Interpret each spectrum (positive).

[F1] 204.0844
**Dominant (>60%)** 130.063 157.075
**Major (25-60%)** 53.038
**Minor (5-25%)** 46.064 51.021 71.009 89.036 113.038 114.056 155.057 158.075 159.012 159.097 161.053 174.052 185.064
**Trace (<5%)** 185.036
Low-mass fragments fit 113.038 C9H5+, 46.064 C2H8N+. Eluted at 4.1 min. Collision energy 20.

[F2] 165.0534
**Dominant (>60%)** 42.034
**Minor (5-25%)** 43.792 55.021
The ion is C9H9O3+. This scan alone may not settle the call. Much of the strong signal is not assigned to this ion. Eluted at 4.1 min. Collision energy 20.

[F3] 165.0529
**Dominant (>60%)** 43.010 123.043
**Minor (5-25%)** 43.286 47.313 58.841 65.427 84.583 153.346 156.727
The ion is C9H9O3+. This scan alone may not settle the call. Much of the strong signal is not assigned to this ion. Eluted at 4.1 min. Collision energy 20.

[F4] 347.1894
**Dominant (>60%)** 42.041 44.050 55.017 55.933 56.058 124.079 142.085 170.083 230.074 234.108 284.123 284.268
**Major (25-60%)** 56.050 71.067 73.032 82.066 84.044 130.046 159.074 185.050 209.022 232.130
Low-mass fragments fit 142.085 C7H12NO2+, 84.044 C4H6NO+, 55.017 C3H3O+, 44.050 C2H6N+. Eluted at 4.2 min. Collision energy 20.

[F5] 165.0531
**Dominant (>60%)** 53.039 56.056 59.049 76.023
Tentative composition C9H9O3+. Eluted at 4.2 min. Collision energy 20.

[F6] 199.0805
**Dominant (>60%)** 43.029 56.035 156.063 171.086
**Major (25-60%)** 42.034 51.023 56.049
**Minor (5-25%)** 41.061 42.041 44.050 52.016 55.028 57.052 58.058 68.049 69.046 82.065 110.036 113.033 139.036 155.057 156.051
Tentative composition C7H11N4O3+. Eluted at 4.2 min. Collision energy 20.
Peaks: 171.086: C6H11N4O2+; 156.063: C5H8N4O2+•; 139.036: C5H5N3O2+•; 82.065: C5H8N+; 68.049: C4H6N+; 56.049: C3H6N+; 55.028: C2H3N2+; 51.023: C4H3+; 44.050: C2H6N+; 42.034: C2H4N+

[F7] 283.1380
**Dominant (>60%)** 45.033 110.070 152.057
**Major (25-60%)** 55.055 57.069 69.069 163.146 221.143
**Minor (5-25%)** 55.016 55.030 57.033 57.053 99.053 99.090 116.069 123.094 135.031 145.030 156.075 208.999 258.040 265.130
Formula candidates: C12H19N4O4+ 0.41. Low-mass fragments fit 156.075 C6H10N3O2+, 110.070 C5H8N3+, 69.069 C5H9+, 57.069 C4H9+, 57.033 C3H5O+, 45.033 C2H5O+. Eluted at 4.2 min. Collision energy 20.

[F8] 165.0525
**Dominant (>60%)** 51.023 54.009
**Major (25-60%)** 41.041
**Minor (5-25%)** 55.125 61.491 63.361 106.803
The ion is C9H9O3+. This scan alone may not settle the call. Eluted at 4.2 min. Collision energy 20.

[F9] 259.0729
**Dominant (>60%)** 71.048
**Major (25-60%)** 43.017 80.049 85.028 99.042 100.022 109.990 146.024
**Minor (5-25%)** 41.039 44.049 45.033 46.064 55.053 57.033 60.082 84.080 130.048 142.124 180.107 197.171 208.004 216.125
Low-mass fragments fit 85.028 C4H5O2+, 84.080 C5H10N+, 80.049 C5H6N+, 57.033 C3H5O+, 45.033 C2H5O+, 44.049 C2H6N+, 43.017 C2H3O+. Eluted at 4.2 min. Collision energy 20.

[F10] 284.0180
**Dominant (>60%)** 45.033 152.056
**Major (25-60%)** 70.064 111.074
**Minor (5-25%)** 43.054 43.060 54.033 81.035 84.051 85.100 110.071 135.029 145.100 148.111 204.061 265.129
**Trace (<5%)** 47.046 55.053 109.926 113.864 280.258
The ion is C9H11NNaO6S+. Another ion of the same compound would help confirm this. Eluted at 4.2 min. Collision energy 20.

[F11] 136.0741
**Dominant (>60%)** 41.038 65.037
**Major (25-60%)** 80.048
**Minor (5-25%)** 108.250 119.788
Tentative composition C8H10NO+. Eluted at 4.3 min. Collision energy 20.
Peaks: 80.048: C5H6N+; 65.037: C5H5+; 41.038: C3H5+

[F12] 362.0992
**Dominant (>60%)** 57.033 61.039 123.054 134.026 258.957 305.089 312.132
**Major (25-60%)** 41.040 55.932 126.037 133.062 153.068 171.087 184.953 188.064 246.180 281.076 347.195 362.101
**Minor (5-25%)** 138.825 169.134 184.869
Low-mass fragments fit 171.087 C6H11N4O2+, 123.054 C6H7N2O+, 57.033 C3H5O+. Eluted at 4.3 min. Collision energy 20.

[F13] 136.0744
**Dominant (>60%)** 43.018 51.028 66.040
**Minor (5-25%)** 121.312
The ion is C8H10NO+. Much of the strong signal is not assigned to this ion. Eluted at 4.3 min. Collision energy 20.

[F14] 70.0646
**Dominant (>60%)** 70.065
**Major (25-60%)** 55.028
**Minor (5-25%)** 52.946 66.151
Tentative composition C4H8N+. May be an in-source fragment. Eluted at 4.3 min. Collision energy 20.

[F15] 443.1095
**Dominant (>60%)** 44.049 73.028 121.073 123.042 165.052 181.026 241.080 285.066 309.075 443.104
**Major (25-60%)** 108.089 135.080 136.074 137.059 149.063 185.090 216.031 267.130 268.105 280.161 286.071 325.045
Low-mass fragments fit 137.059 C8H9O2+, 136.074 C8H10NO+, 73.028 C3H5O2+, 44.049 C2H6N+. Eluted at 4.3 min. Collision energy 20.

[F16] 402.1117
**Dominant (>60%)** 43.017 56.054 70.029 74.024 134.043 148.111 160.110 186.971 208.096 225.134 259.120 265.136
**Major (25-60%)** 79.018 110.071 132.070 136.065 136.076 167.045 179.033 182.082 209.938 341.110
Low-mass fragments fit 148.111 C10H14N+, 79.018 C5H3O+, 70.029 C3H4NO+. Eluted at 4.3 min. Collision energy 20.

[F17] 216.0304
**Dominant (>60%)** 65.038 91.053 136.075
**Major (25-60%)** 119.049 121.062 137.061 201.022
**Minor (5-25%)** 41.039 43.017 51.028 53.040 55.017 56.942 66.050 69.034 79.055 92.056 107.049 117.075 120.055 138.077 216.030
Mass differences fit SO3 to 136.075. Low-mass fragments fit 91.053 C7H7+, 65.038 C5H5+. Eluted at 4.3 min. Collision energy 20.

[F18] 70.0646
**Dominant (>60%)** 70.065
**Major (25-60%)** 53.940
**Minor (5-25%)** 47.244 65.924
Tentative composition C4H8N+. This scan alone may not settle the call. Eluted at 4.3 min. Collision energy 20.

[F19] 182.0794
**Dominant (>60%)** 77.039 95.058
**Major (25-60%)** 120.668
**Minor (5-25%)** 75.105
Tentative composition C9H12NO3+. Eluted at 4.4 min. Collision energy 20.

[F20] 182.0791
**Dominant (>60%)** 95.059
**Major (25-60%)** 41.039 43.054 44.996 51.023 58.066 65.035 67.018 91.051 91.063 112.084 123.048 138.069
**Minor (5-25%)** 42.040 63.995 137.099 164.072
Tentative composition C9H12NO3+. Eluted at 4.4 min. Collision energy 20.

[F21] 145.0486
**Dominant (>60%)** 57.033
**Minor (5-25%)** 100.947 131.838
The ion is C6H9O4+. This scan alone may not settle the call. Eluted at 4.4 min. Collision energy 20.
Peaks: 57.033: C3H5O+

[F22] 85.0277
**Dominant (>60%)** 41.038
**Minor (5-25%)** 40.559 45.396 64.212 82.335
Tentative composition C4H5O2+. May be an in-source fragment. Eluted at 4.4 min. Collision energy 20.
Peaks: 41.038: C3H5+

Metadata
Species: Homo sapiens
Instrument: Bruker TIMS tof MS
Study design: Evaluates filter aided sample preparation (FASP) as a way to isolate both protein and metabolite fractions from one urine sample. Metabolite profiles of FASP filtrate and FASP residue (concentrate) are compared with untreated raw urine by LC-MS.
Extract: FASP residue (concentrate)
Material: urine
Sample: chromatography: Reversed phase; Bruker Intensity Solo 1.8 C18-2 (2.1 × 100 mm 1.8 μm 90 Å)
Dataset: Evaluation of FASP protocol for a mass spectrometry based multiomics analysis of urine sample
Repository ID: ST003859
